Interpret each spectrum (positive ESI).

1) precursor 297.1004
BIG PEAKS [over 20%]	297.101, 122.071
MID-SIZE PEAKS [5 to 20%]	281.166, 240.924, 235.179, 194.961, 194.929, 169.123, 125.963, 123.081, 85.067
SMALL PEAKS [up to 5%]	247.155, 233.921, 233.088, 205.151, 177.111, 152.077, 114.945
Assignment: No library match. Formula: undetermined. Small ions: 169.123 C10H17O2+, 123.081 C8H11O+, 122.071 C6H8N3+. Observed at 0.6 min.

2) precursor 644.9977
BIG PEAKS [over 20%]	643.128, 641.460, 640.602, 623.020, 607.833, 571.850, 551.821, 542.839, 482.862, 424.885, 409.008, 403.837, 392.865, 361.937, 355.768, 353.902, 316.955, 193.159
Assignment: Reads as inorganic or metal-containing ion. Observed at 1.3 min.

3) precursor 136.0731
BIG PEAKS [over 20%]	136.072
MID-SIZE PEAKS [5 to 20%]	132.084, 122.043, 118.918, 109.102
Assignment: Tentative composition C6H11NNaO+. Observed at 1.5 min.

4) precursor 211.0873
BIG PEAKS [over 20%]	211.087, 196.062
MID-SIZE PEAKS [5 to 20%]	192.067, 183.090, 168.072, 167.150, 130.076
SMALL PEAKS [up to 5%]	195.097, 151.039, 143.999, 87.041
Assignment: Tentatively Pyocyanin, C[n+]1c2ccccc2nc2c([O-])cccc21 (C13H10N2O, [M+H]+). Observed at 1.8 min.

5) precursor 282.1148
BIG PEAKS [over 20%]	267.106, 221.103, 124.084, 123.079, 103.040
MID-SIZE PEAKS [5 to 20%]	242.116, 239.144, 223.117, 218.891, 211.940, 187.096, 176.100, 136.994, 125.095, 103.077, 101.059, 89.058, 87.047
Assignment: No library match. Formula: undetermined. Observed at 1.9 min.

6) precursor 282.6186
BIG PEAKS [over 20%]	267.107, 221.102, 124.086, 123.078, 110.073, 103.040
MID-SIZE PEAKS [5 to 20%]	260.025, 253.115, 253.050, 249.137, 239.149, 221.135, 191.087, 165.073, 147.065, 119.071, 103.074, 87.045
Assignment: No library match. Formula: undetermined. Observed at 1.9 min.

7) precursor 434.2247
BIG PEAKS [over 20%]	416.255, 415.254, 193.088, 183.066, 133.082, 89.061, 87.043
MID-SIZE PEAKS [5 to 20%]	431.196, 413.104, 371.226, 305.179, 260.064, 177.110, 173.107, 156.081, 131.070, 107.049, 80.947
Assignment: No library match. Formula: undetermined. Small ions: 156.081 C11H10N+. Observed at 2.7 min.

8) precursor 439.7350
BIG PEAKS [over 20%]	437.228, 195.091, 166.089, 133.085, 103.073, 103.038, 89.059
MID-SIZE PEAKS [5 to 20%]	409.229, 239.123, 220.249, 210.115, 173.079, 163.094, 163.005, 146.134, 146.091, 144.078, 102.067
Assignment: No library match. Formula: undetermined. Small ions: 146.091 C5H12N3O2+, 103.038 C4H7O3+, 89.059 C4H9O2+. Observed at 3.4 min.

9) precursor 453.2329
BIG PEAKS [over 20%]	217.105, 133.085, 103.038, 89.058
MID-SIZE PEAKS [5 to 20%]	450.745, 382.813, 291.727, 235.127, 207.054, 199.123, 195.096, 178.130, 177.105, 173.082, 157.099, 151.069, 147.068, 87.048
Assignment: Tentative composition C20H37O11+. A better scan would help confirm this. Observed at 3.4 min.

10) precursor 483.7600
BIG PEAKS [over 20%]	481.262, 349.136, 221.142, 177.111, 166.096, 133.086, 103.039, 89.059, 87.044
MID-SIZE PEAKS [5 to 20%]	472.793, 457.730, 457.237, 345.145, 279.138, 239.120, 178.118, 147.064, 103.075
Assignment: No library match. Formula: undetermined. Small ions: 133.086 C6H13O3+, 103.039 C4H7O3+, 89.059 C4H9O2+, 87.044 C4H7O2+. Observed at 3.4 min.

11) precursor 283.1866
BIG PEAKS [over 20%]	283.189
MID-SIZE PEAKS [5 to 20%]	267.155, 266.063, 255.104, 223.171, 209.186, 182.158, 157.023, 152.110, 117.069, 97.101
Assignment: Tentative composition C14H28NaO4+. A better scan would help confirm this. Observed at 5.5 min.

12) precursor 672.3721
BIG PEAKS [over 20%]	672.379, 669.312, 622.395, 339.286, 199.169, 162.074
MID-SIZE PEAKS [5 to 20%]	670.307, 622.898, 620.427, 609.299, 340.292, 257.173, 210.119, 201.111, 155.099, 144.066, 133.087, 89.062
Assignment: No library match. Formula: undetermined. Small ions: 144.066 C6H10NO3+. Observed at 5.7 min.

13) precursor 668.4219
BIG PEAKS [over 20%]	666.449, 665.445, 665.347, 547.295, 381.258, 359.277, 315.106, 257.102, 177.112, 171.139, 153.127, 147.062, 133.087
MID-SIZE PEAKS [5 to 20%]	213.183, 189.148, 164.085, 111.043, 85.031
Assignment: Tentative composition C32H62NO13+. Observed at 5.9 min.

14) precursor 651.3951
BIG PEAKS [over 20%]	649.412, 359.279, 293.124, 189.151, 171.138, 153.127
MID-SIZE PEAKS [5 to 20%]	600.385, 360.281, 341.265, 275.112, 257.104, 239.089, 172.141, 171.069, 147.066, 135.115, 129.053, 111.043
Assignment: C32H59O13+; most likely C32H58O13 as [M+H]+. No structure assigned. A better scan would help confirm this. Observed at 5.9 min.
Assigned peaks: 359.279 C20H39O5+ | 293.124 C12H21O8+ | 275.112 C12H19O7+ | 171.138 C10H19O2+ | 153.127 C10H17O+ | 147.066 C6H11O4+
Structure candidates for C32H58O13 [M+H]+, most likely first: Rha-Rha-C10-C10, CCCCCCCC(CC(=O)O)OC(=O)CC(CCCCCCC)OC1OC(C)C(O)C(O)C1OC1OC(C)C(O)C(O)C1O, p=0.17 | CCCCCCCC(CC(=O)O)OC(=O)CC(CCCCCCC)OC1OC(C)C(O)C(OC2OC(C)C(O)C(O)C2O)C1O, p=0.06 | none of these, p=0.77

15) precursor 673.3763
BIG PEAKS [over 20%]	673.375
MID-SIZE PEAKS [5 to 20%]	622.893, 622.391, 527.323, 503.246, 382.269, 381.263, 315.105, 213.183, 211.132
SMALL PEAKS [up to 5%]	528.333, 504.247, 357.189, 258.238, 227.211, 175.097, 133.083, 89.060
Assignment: C32H58NaO13+; most likely C32H58O13 as [M+Na]+. No structure assigned. Observed at 6.0 min.
Assigned peaks: 673.375 precursor | 527.323 C28H47O9+ | 315.105 C12H20NaO8+ | 211.132 C12H19O3+ | 175.097 C8H15O4+ | 89.060 C4H9O2+
Structure candidates for C32H58O13 [M+Na]+, most likely first: Rha-Rha-C10-C10, CCCCCCCC(CC(=O)O)OC(=O)CC(CCCCCCC)OC1OC(C)C(O)C(O)C1OC1OC(C)C(O)C(O)C1O, p=0.38 | CCCCCCCC(CC(=O)O)OC(=O)CC(CCCCCCC)OC1OC(C)C(O)C(OC2OC(C)C(O)C(O)C2O)C1O, p=0.08 | CCCCCC(C)C(CC(=O)O)OC(=O)CC(OC1OC(C)C(O)C(O)C1OC1OC(C)C(O)C(O)C1O)C(C)CCCCC, p=0.07 | none of these, p=0.47

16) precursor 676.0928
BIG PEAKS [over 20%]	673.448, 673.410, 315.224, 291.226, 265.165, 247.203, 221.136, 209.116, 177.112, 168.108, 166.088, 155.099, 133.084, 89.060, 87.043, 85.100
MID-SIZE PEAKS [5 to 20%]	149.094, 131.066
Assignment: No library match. Formula: undetermined. Small ions: 89.060 C4H9O2+, 87.043 C4H7O2+, 85.100 C6H13+. Observed at 6.1 min.

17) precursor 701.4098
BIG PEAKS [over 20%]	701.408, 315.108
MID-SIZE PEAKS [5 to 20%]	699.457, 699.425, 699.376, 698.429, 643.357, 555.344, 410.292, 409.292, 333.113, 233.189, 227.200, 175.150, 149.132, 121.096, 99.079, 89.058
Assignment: Tentative composition C34H62NaO13+. A better scan would help confirm this. Observed at 6.5 min.

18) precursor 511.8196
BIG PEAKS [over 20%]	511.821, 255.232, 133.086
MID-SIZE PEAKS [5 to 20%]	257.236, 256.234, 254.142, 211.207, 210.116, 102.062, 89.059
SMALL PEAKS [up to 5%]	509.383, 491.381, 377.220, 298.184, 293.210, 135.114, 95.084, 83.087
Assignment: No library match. Formula: undetermined. Small ions: 133.086 C6H13O3+, 89.059 C4H9O2+. Observed at 6.7 min.

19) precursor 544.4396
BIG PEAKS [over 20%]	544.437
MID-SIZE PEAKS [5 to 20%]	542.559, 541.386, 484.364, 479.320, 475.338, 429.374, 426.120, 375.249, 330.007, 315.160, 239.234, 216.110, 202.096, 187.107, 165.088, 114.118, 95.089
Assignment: Tentative composition C34H58NO4+. A better scan would help confirm this. Observed at 9.8 min.

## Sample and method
Organism or sample type: Homo sapiens
Acquired on: maXis impact HD
Material: stool (fecal swab)
Extract: 90% ethanol-water
Method: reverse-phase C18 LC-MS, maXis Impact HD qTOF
Project: American Gut Phase 1 - Metabolomics
